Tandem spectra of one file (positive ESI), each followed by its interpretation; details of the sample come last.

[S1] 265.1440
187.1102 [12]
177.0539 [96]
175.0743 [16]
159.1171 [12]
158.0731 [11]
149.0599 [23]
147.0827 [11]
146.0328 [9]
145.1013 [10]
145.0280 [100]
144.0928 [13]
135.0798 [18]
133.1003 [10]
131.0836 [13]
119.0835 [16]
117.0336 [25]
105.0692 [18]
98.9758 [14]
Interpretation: Ion C15H21O4+, likely [M+H]+ of C15H20O4; structure open. Confidence 0.73. RT = 1.9 min.
Peak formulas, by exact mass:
  105.0692 C8H9+ (loss of C7H12O4)
  117.0336 C8H5O+ (loss of C7H16O3)
  133.1003 C10H13+ (loss of C5H8O4)
  135.0798 C9H11O+ (loss of C6H10O3)
  144.0928 C11H12+•
  145.0280 C9H5O2+ (loss of C6H16O2)
  145.1013 C11H13+ (loss of C4H8O4)
  149.0599 C9H9O2+ (loss of C6H12O2)
  158.0731 C11H10O+•
  159.1171 C12H15+ (loss of C3H6O4)
  175.0743 C11H11O2+ (loss of C4H10O2)
  177.0539 C10H9O3+ (loss of C5H12O)
  187.1102 C13H15O+ (loss of C2H6O3)

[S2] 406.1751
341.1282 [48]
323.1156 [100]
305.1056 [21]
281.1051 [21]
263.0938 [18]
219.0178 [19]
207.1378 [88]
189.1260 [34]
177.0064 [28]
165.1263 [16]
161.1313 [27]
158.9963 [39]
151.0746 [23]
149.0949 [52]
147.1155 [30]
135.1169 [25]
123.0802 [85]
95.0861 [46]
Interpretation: By mass alone: 135.1169 C10H15+, 95.0861 C7H11+. RT = 3.1 min

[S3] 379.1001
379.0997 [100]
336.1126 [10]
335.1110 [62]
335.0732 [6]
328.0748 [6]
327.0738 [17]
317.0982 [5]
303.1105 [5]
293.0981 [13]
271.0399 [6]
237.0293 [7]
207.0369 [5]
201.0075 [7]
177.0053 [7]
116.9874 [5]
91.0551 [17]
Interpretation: [M+Na]+ of C16H20O9; a weak lead is O=C(O)CC(=O)OCC1OC(OCc2ccccc2)C(O)C(O)C1O or something close to it. Confidence 0.66. RT = 3.5 min.
Candidates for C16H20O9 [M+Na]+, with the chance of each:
  O=C(O)CC(=O)OCC1OC(OCc2ccccc2)C(O)C(O)C1O 66%
  other 34%
Peak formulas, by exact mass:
  271.0399 C9H12NaO8+ (loss of C7H8O)
  293.0981 C13H18NaO6+ (loss of C3H2O3)
  317.0982 C15H18NaO6+ (loss of CH2O3)
  335.1110 C15H20NaO7+ (loss of CO2)
  379.0997 C16H20NaO9+ (precursor)

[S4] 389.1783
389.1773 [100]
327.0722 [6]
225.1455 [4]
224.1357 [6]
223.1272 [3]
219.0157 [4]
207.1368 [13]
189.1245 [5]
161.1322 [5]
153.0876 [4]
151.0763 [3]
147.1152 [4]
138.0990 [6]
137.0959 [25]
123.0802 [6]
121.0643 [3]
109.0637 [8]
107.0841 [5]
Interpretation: By mass alone: 161.1322 C12H17+. RT = 3.6 min

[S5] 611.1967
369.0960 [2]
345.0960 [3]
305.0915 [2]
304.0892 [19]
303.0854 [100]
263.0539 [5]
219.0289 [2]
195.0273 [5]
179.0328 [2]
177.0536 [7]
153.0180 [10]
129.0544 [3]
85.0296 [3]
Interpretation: [M+H]+ of C28H34O15; a weak lead is Hesperidin, COc1ccc(C2CC(=O)c3c(O)cc(OC4OC(COC5OC(C)C(O)C(O)C5O)C(O)C(O)C4O)cc3O2)cc1O or something close to it. Likely class: Flavonoids. Confidence 0.52. RT = 3.6 min.
Candidates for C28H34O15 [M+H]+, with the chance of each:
  Hesperidin, COc1ccc(C2CC(=O)c3c(O)cc(OC4OC(COC5OC(C)C(O)C(O)C5O)C(O)C(O)C4O)cc3O2)cc1O 52%
  Neohesperidin, COc1ccc(C2CC(=O)c3c(O)cc(OC4OC(CO)C(O)C(O)C4OC4OC(C)C(O)C(O)C4O)cc3O2)cc1O 15%
  other 33%
Peak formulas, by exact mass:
  153.0180 C7H5O4+
  177.0536 C10H9O3+
  195.0273 C9H7O5+
  263.0539 C13H11O6+
  303.0854 C16H15O6+

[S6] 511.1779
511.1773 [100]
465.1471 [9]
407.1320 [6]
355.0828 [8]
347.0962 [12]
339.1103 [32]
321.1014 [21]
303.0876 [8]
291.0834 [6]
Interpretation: Best ion formula, uncertain: C22H32NaO12+. This scan alone may not settle the call. Confidence 0.86. RT = 3.8 min.
Candidates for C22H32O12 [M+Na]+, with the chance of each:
  CCC(=O)c1ccc(OC2OC(COC3OC(C)C(O)C(O)C3O)C(O)C(O)C2O)c(OC)c1 9%
  C=CCc1cc(OC)c(O)c(OC2OC(COC3OC(C)C(O)C(O)C3O)C(O)C(O)C2O)c1 6%
  other 85%
Peak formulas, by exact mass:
  321.1014 C9H21O12+ (loss of C13H11Na)
  355.0828 C10H20NaO12+ (loss of C12H12)
  511.1773 C22H32NaO12+ (precursor)

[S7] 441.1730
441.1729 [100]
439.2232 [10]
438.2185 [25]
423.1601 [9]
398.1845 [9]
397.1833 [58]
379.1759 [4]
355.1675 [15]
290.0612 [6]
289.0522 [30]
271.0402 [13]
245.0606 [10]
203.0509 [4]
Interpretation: Ion C19H30NaO10+, likely [M+Na]+ of C19H30O10; structure open. Confidence 0.89. RT = 3.9 min.
Peak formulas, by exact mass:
  203.0509 C6H12NaO6+
  271.0402 C9H12NaO8+ (loss of C10H18O2)
  289.0522 C9H14NaO9+ (loss of C10H16O)
  397.1833 C18H30NaO8+ (loss of CO2)
  423.1601 C19H28NaO9+ (loss of H2O)
  441.1729 C19H30NaO10+ (precursor)

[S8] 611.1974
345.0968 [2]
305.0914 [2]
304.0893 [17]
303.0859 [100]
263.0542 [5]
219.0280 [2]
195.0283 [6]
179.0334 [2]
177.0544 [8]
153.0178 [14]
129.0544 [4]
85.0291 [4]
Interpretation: [M+H]+ of C28H34O15; a weak lead is Hesperidin, COc1ccc(C2CC(=O)c3c(O)cc(OC4OC(COC5OC(C)C(O)C(O)C5O)C(O)C(O)C4O)cc3O2)cc1O or something close to it. Likely class: Flavonoids. Confidence 0.52. RT = 4.1 min.
Candidates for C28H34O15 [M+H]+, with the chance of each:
  Hesperidin, COc1ccc(C2CC(=O)c3c(O)cc(OC4OC(COC5OC(C)C(O)C(O)C5O)C(O)C(O)C4O)cc3O2)cc1O 52%
  Neohesperidin, COc1ccc(C2CC(=O)c3c(O)cc(OC4OC(CO)C(O)C(O)C4OC4OC(C)C(O)C(O)C4O)cc3O2)cc1O 15%
  other 33%
Peak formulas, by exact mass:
  85.0291 C4H5O2+
  153.0178 C7H5O4+
  177.0544 C10H9O3+
  195.0283 C9H7O5+
  263.0542 C13H11O6+
  303.0859 C16H15O6+

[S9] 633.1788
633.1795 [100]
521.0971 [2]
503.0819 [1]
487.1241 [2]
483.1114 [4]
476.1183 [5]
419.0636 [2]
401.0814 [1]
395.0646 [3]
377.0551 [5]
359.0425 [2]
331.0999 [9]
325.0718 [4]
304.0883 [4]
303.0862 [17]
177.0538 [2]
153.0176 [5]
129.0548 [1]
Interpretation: Likely Neohesperidin, COc1ccc(C2CC(=O)c3c(O)cc(OC4OC(CO)C(O)C(O)C4OC4OC(C)C(O)C(O)C4O)cc3O2)cc1O or a close isomer (C28H34O15, [M+Na]+). Likely class: Flavonoids. Confidence 0.88. RT = 4.1 min.
Candidates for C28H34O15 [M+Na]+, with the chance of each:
  Neohesperidin, COc1ccc(C2CC(=O)c3c(O)cc(OC4OC(CO)C(O)C(O)C4OC4OC(C)C(O)C(O)C4O)cc3O2)cc1O 10%
  Hesperidin, COc1ccc(C2CC(=O)c3c(O)cc(OC4OC(COC5OC(C)C(O)C(O)C5O)C(O)C(O)C4O)cc3O2)cc1O 6%
  COc1cc(C2CC(=O)c3c(O)cc(OC4OC(CO)C(O)C(O)C4OC4OC(C)C(O)C(O)C4O)cc3O2)ccc1O 6%
  COc1ccc(C=CC(=O)c2c(O)cc(OC3OC(CO)C(O)C(O)C3OC3OC(C)C(O)C(O)C3O)cc2O)cc1O 6%
  Clematin, COc1cc(C2CC(=O)c3c(O)cc(OC4OC(COC5OC(C)C(O)C(O)C5O)C(O)C(O)C4O)cc3O2)ccc1O 4%
  other 68%
Peak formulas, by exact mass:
  129.0548 C6H9O3+
  153.0176 C7H5O4+
  177.0538 C10H9O3+
  303.0862 C16H15O6+
  401.0814 C18H18NaO9+
  487.1241 C24H23O11+ (loss of C4H11NaO4)
  633.1795 C28H34NaO15+ (precursor)

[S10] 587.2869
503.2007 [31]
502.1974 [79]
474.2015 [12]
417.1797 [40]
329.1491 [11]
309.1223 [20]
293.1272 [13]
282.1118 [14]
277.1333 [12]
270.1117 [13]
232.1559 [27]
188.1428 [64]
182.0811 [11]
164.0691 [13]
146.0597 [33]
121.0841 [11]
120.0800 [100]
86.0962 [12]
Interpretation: Ion C33H39N4O6+, likely [M+H]+ of C33H38N4O6; structure open. Likely class: Carboxylic acids and derivatives. Confidence 0.87. RT = 4.2 min.
Peak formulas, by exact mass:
  86.0962 C5H12N+
  120.0800 C8H10N+
  146.0597 C9H8NO+
  182.0811 C9H12NO3+
  188.1428 C13H18N+
  232.1559 C14H20N2O+•
  270.1117 C16H16NO3+
  277.1333 C18H17N2O+
  282.1118 C17H16NO3+
  293.1272 C18H17N2O2+
  309.1223 C18H17N2O3+
  329.1491 C18H21N2O4+
  417.1797 C25H25N2O4+ (loss of C8H14N2O2)
  502.1974 C28H28N3O6+ (loss of C5H11N)

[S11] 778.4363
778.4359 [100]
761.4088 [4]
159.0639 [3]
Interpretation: Ion C38H56N11O7+, likely [M+H]+ of C38H55N11O7; structure open. Likely class: Carboxylic acids and derivatives. This scan alone may not settle the call. Confidence 0.77. RT = 4.2 min.
Peak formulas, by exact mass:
  159.0639 C7H11O4+
  761.4088 C38H53N10O7+ (loss of NH3)
  778.4359 C38H56N11O7+ (precursor)

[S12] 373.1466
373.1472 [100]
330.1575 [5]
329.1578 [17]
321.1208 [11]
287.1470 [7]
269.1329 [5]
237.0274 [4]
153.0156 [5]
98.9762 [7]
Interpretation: Ion C15H26NaO9+, likely [M+Na]+ of C15H26O9; structure open. RT = 4.3 min

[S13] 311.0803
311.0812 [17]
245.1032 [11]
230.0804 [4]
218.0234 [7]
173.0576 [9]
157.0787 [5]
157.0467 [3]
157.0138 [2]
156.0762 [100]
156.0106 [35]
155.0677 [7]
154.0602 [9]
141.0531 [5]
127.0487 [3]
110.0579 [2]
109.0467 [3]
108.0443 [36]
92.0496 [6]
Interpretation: Likely Sulfadimethoxine, COc1cc(NS(=O)(=O)c2ccc(N)cc2)nc(OC)n1 (C12H14N4O4S, [M+H]+). Likely class: Benzene and substituted derivatives. Confidence 0.79. RT = 4.4 min.
Candidates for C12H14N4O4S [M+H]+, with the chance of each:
  Sulfadimethoxine, COc1cc(NS(=O)(=O)c2ccc(N)cc2)nc(OC)n1 79%
  sulphamoprine, COc1cc(OC)nc(NS(=O)(=O)c2ccc(N)cc2)n1 9%
  Sulfadoxine, COc1ncnc(NS(=O)(=O)c2ccc(N)cc2)c1OC 5%
  other 7%
Peak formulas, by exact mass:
  92.0496 C6H6N+ from *c1ccc(N)cc1
  108.0443 C6H6NO+
  154.0602 C6H8N3O2+ from *Nc1cc(OC)nc(OC)n1
  156.0106 C6H6NO2S+ from *S(=O)(=O)c1ccc(N)cc1
  156.0762 C6H10N3O2+ from *Nc1cc(OC)nc(OC)n1
  218.0234 C6H8N3O4S+ from *S(=O)(=O)Nc1cc(OC)nc(OC)n1
  245.1032 C12H13N4O2+ (loss of H2O2S)
  311.0812 C12H15N4O4S+ (precursor)

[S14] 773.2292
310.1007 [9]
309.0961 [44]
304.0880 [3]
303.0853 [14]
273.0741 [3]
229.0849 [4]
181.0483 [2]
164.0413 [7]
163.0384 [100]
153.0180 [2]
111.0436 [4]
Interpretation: [M+H]+ of C37H40O18; a weak lead is COc1ccc(C2CC(=O)c3c(O)cc(OC4OC(COC5OC(C)C(O)C(O)C5O)C(O)C(OC(=O)C=Cc5ccc(O)c(O)c5)C4O)cc3O2)cc1O or something close to it. Confidence 0.51. RT = 4.6 min.
Peak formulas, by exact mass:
  111.0436 C6H7O2+
  163.0384 C9H7O3+
  229.0849 C14H13O3+
  303.0853 C16H15O6+
  309.0961 C15H17O7+

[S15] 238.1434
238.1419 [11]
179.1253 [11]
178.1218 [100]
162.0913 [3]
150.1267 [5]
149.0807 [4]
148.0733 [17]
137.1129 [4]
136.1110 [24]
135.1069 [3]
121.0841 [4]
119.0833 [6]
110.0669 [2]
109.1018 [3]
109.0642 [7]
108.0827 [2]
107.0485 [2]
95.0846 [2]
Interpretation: Ion C13H20NO3+, likely [M+H]+ of C13H19NO3; structure open. Confidence 0.85. RT = 5.4 min.
Peak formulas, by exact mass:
  109.0642 C7H9O+ (loss of C6H11NO2)
  136.1110 C9H14N+ (loss of C4H6O3)
  150.1267 C10H16N+ (loss of C3H4O3)
  178.1218 C11H16NO+ (loss of C2H4O2)
  238.1419 C13H20NO3+ (precursor)

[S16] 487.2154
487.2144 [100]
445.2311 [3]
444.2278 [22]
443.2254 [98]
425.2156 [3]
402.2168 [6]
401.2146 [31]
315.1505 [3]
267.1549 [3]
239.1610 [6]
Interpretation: Mass differences fit CO2 to 443.2254, C3H2O3 to 401.2146. RT = 5.5 min

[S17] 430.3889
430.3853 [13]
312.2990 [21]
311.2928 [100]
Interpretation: Best ion formula, uncertain: C25H52NO4+. Confidence 0.80. RT = 8.0 min.
Candidates, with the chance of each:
  bis(2-hydroxyethyl)-methyl-(2-octadecanoyloxyethyl)azanium, CCCCCCCCCCCCCCCCCC(=O)OCC[N+](C)(CCO)CCO as [M]+ 23%
  2-(2-prop-2-enoxyethoxy)ethyl octadecanoate, C=CCOCCOCCOC(=O)CCCCCCCCCCCCCCCCC as [M+NH4]+ 7%
  other 70%
Peak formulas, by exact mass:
  311.2928 C20H39O2+ (loss of C5H13NO2)
  430.3853 C25H52NO4+ (precursor)

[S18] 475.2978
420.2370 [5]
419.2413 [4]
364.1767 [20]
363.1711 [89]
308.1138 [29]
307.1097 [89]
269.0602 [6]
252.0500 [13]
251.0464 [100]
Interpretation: Ion C28H44O4P+, likely [M+H]+ of C28H43O4P; structure open. Likely class: Organic phosphoric acids and derivatives. Confidence 0.90. RT = 8.2 min.
Candidates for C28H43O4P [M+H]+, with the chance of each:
  bis(2,4-ditert-butylphenyl) hydrogen phosphate, CC(C)(C)c1ccc(OP(=O)(O)Oc2ccc(C(C)(C)C)cc2C(C)(C)C)c(C(C)(C)C)c1 30%
  bis(2,6-ditert-butylphenyl) hydrogen phosphate, CC(C)(C)c1cccc(C(C)(C)C)c1OP(=O)(O)Oc1c(C(C)(C)C)cccc1C(C)(C)C 7%
  CC(C)(C)CC(C)(C)c1ccc(OP(=O)(O)Oc2ccc(C(C)(C)CC(C)(C)C)cc2)cc1 4%
  bis(3,5-ditert-butylphenyl) hydrogen phosphate, CC(C)(C)c1cc(OP(=O)(O)Oc2cc(C(C)(C)C)cc(C(C)(C)C)c2)cc(C(C)(C)C)c1 3%
  other 56%
Peak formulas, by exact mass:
  251.0464 C12H12O4P+
  307.1097 C16H20O4P+ (loss of C12H24)
  363.1711 C20H28O4P+ (loss of C8H16)

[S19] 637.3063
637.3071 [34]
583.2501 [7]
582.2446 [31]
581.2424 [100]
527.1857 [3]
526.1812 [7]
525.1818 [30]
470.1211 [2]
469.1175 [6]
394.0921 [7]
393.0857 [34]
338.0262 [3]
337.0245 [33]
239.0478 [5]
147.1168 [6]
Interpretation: Best ion formula, uncertain: C33H51O8P2+. Confidence 0.58. RT = 8.8 min.
Candidates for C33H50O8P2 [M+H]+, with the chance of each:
  CC(C)(C)c1ccc(OP2(=O)OCC3(CO2)COP(=O)(Oc2ccc(C(C)(C)C)cc2C(C)(C)C)OC3)c(C(C)(C)C)c1 47%
  other 53%
Peak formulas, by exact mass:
  147.1168 C11H15+
  393.0857 C15H23O8P2+
  469.1175 C21H27O8P2+ (loss of C12H24)
  525.1818 C25H35O8P2+ (loss of C8H16)
  581.2424 C29H43O8P2+ (loss of C4H8)
  637.3071 C33H51O8P2+ (precursor)

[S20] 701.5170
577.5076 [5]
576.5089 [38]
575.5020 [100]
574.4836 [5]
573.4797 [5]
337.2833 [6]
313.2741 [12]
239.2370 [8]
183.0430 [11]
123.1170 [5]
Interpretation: [M+H]+ of C39H73O8P; a weak lead is 1-palmitoyl-2-linoleoyl-glycero-3-phosphoethanol, CCCCCC=CCC=CCCCCCCCC(=O)OC(COC(=O)CCCCCCCCCCCCCCC)COP(=O)(O)OCC or something close to it. Likely class: Glycerophospholipids. Confidence 0.55. RT = 8.9 min.
Candidates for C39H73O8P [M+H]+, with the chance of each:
  1-palmitoyl-2-linoleoyl-glycero-3-phosphoethanol, CCCCCC=CCC=CCCCCCCCC(=O)OC(COC(=O)CCCCCCCCCCCCCCC)COP(=O)(O)OCC 55%
  CCCCCC=CCC=CCCCCCCCC(=O)OCC(COP(=O)(O)OCC)OC(=O)CCCCCCCCCCCCCCC 13%
  CCCCCC=CCC=CCCCCCCCC(=O)OC(COC(=O)C(C)CCCCCCCCCCCCC)COP(=O)(O)OCC 3%
  other 29%
Peak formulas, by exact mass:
  123.1170 C9H15+
  183.0430 C12H7O2+
  239.2370 C16H31O+
  313.2741 C19H37O3+
  337.2833 C18H42O3P+
  575.5020 C37H67O4+ (loss of C2H7O4P)
  576.5089 C37H68O4+•

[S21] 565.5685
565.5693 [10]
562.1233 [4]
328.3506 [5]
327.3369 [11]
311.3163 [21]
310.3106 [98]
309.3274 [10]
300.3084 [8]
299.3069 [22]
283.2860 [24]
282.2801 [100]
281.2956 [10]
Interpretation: [M+H]+ of C36H72N2O2; a weak lead is N-[2-(hexadecanoylamino)ethyl]octadecanamide, CCCCCCCCCCCCCCCCCC(=O)NCCNC(=O)CCCCCCCCCCCCCCC or something close to it. Likely class: Fatty Acyls. Confidence 0.52. RT = 8.9 min.
Candidates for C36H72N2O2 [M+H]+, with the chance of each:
  N-[2-(hexadecanoylamino)ethyl]octadecanamide, CCCCCCCCCCCCCCCCCC(=O)NCCNC(=O)CCCCCCCCCCCCCCC 43%
  other 57%
Peak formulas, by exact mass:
  281.2956 C18H37N2+
  282.2801 C18H36NO+
  299.3069 C18H39N2O+
  309.3274 C20H41N2+
  310.3106 C20H40NO+
  327.3369 C20H43N2O+
  565.5693 C36H73N2O2+ (precursor)

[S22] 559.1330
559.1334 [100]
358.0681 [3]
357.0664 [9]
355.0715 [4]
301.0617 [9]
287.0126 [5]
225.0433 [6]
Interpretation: Likely siloxane background ion. This scan alone may not settle the call. Confidence 0.93. RT = 9.0 min

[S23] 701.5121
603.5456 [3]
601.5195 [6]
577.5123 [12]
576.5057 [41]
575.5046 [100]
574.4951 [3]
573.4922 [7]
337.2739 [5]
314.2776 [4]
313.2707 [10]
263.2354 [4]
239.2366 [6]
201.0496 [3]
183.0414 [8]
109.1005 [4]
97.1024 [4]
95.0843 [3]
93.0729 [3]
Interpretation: [M+H]+ of C39H73O8P; a weak lead is 1-palmitoyl-2-linoleoyl-glycero-3-phosphoethanol, CCCCCC=CCC=CCCCCCCCC(=O)OC(COC(=O)CCCCCCCCCCCCCCC)COP(=O)(O)OCC or something close to it. Confidence 0.55. RT = 9.3 min.
Candidates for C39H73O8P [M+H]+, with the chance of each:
  1-palmitoyl-2-linoleoyl-glycero-3-phosphoethanol, CCCCCC=CCC=CCCCCCCCC(=O)OC(COC(=O)CCCCCCCCCCCCCCC)COP(=O)(O)OCC 55%
  CCCCCC=CCC=CCCCCCCCC(=O)OCC(COP(=O)(O)OCC)OC(=O)CCCCCCCCCCCCCCC 13%
  CCCCCC=CCC=CCCCCCCCC(=O)OC(COC(=O)C(C)CCCCCCCCCCCCC)COP(=O)(O)OCC 3%
  other 29%
Peak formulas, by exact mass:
  109.1005 C8H13+
  183.0414 C5H12O5P+
  239.2366 C16H31O+
  263.2354 C18H31O+
  313.2707 C19H37O3+
  337.2739 C21H37O3+
  575.5046 C37H67O4+ (loss of C2H7O4P)
  601.5195 C39H69O4+ (loss of H5O4P)

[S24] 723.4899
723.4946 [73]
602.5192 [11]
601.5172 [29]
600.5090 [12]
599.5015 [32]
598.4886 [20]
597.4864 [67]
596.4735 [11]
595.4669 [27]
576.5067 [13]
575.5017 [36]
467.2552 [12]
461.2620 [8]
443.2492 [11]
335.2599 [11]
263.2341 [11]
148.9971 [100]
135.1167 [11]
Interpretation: [M+Na]+ of C39H73O8P; a weak lead is 1-palmitoyl-2-linoleoyl-glycero-3-phosphoethanol, CCCCCC=CCC=CCCCCCCCC(=O)OC(COC(=O)CCCCCCCCCCCCCCC)COP(=O)(O)OCC or something close to it. Another ion of the same compound would help confirm this. Confidence 0.54. RT = 9.5 min.
Peak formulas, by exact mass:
  135.1167 C10H15+
  148.9971 C2H7NaO4P+
  263.2341 C16H32NaO+
  443.2492 C21H41NaO6P+
  599.5015 C37H68NaO4+ (loss of C2H5O4P)
  601.5172 C37H70NaO4+ (loss of C2H3O4P)
  723.4946 C39H73NaO8P+ (precursor)

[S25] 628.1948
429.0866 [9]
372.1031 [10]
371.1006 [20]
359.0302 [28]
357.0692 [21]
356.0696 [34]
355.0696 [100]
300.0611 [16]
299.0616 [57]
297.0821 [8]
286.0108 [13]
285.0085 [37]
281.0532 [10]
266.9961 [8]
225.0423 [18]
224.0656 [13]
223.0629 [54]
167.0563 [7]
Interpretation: Likely siloxane background ion. Confidence 0.95. RT = 9.5 min

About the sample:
Source given for the study: food metagenome
Acquired on: maXis
Material: Orange_peel
Extract: ethanol-water (19:1)
Method: C18 reverse phase UHPLC, ESI positive, Bruker maXis impact HD
Food category: food_source_plant
Setting: solid material, frozen
Study: GFOP - Food - Beverage - Data set 1
